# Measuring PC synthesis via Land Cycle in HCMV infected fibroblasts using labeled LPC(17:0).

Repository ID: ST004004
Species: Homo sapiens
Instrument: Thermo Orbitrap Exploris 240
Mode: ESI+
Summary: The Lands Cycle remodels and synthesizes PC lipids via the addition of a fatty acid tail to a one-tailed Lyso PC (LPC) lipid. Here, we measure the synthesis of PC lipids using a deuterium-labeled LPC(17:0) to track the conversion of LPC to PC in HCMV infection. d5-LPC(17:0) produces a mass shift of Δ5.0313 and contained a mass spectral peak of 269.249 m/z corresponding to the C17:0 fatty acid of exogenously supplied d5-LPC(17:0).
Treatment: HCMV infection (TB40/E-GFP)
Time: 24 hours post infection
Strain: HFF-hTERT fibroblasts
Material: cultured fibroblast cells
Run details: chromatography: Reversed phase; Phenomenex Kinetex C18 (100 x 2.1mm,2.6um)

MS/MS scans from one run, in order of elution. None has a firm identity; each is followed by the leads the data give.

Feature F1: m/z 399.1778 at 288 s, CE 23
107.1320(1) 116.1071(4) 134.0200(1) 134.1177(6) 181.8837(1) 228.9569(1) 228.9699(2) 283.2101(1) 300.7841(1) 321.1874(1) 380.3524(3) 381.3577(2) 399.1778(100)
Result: Best ion formula, uncertain: C21H28NaO6+. Another ion of the same compound would help confirm this.

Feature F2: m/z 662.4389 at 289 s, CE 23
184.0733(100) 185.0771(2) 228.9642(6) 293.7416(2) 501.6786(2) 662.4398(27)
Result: Likely formula C34H66NO10P ([M+H-H2O]+, ion C34H65NO9P+). A better scan would help confirm this. Confidence 0.76.
Annotated peaks: 662.4398 precursor | 184.0733 C5H15NO4P+

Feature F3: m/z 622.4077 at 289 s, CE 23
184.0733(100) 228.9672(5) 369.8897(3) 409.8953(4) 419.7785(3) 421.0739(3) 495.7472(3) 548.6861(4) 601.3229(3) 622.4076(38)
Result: Likely the lipid PC 23:1;O (C31H60NO9P, [M+H]+). Confidence 0.78.
Annotated peaks: 622.4076 precursor | 184.0733 C5H15NO4P+

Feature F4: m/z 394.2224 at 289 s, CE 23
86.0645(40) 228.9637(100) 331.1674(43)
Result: Best ion formula, uncertain: C21H32NO6+. A better scan would help confirm this. Some main peaks are unassigned, so the spectrum may be mixed.

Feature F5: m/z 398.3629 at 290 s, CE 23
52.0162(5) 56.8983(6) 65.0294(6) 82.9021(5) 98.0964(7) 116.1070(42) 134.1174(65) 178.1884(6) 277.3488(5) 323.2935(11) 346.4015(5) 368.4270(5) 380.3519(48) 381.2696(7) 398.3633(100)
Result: Tentatively the lipid FA 18:1 amide of diisopropanolamine (C24H47NO3, [M+H]+). Confidence 0.61.
Annotated peaks: 398.3633 precursor | 380.3519 C24H46NO2+ (H2O lost) | 323.2935 C21H39O2+ (C3H9NO lost) | 134.1174 C6H16NO2+ | 116.1070 C6H14NO+ | 98.0964 C6H12N+

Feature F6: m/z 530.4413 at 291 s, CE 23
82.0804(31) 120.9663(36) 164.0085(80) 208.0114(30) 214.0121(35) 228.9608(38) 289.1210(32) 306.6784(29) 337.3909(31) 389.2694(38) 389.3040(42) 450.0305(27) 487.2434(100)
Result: Best ion formula, uncertain: C30H60NO6+. A better scan would help confirm this. Some main peaks are unassigned, so the spectrum may be mixed.

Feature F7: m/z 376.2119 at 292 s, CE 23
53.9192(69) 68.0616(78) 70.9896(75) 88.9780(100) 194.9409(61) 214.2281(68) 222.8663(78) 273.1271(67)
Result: Best ion formula, uncertain: C21H30NO5+. A better scan would help confirm this.

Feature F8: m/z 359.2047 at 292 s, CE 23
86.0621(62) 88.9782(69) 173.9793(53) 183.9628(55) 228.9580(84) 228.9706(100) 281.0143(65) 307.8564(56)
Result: Best ion formula, uncertain: C21H28NO4+. What was isolated is the M+1 isotope of that ion.

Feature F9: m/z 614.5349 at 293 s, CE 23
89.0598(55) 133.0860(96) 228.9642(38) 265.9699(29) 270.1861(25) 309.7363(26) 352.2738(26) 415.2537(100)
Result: Best ion formula, uncertain: C36H72NO6+. A better scan would help confirm this. Some main peaks are unassigned, so the spectrum may be mixed.

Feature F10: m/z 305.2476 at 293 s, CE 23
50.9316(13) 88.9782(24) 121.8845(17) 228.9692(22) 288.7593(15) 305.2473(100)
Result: Composition C20H33O2+; not identified further. A better scan would help confirm this.

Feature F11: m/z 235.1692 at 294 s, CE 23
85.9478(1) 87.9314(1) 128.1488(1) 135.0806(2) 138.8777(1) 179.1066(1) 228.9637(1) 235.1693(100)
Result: Best ion formula, uncertain: C15H23O2+.

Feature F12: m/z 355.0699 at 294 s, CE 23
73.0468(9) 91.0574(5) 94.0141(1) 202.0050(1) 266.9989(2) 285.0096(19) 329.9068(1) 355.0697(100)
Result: Reads as siloxane background ion. Confidence 0.95.

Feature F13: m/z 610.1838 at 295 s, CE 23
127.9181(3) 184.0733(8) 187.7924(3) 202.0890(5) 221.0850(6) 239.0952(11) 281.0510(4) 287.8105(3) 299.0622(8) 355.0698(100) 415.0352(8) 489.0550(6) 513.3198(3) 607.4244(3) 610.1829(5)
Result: Reads as siloxane background ion. Confidence 0.95.

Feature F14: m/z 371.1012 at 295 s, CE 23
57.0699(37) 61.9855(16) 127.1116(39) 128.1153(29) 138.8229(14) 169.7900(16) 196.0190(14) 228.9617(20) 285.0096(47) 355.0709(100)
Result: Reads as siloxane background ion. Confidence 0.95.

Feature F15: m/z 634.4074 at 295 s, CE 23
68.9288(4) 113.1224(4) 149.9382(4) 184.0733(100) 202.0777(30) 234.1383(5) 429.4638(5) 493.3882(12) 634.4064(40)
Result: Best ion formula, uncertain: C32H61NO9P+. Confidence 0.72.
Annotated peaks: 634.4064 precursor | 493.3882 C30H53O5+ | 184.0733 C5H15NO4P+

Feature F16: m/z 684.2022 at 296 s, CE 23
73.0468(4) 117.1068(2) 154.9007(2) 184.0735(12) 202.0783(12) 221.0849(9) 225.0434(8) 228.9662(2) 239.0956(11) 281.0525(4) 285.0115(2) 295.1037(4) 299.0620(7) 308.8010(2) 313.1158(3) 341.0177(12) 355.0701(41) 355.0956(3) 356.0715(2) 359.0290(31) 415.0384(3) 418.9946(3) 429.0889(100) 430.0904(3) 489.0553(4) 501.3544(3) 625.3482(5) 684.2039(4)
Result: Reads as siloxane background ion. Confidence 0.95.

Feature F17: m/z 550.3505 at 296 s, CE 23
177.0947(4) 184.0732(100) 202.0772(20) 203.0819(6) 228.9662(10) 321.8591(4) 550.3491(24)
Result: Best ion formula, uncertain: C27H53NO8P+. Confidence 0.83.
Annotated peaks: 550.3491 precursor | 184.0732 C5H15NO4P+

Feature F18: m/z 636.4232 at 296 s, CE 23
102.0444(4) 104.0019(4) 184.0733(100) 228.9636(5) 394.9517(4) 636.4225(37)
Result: Best ion formula, uncertain: C32H63NO9P+. Confidence 0.80.
Possible structures for C32H63NO9P [M]+ (probability): CCCCCCCCCCCCCCCC(=O)OCCC(COP(=O)(O)OCC[N+](C)(C)C)OC(=O)CCCCCC=O, p=0.14 | CCCCCC=CCC=CCCCCCCCCCC(=O)OCC(COP(=O)(O)OCC[N+](C)(C)C)OCOCCOC, p=0.04 | other, p=0.82
Annotated peaks: 636.4225 precursor | 184.0733 C5H15NO4P+

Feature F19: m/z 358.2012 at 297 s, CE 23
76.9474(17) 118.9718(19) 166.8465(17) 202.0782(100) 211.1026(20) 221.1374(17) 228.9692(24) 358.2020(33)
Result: Best ion formula, uncertain: C21H28NO4+. A better scan would help confirm this.
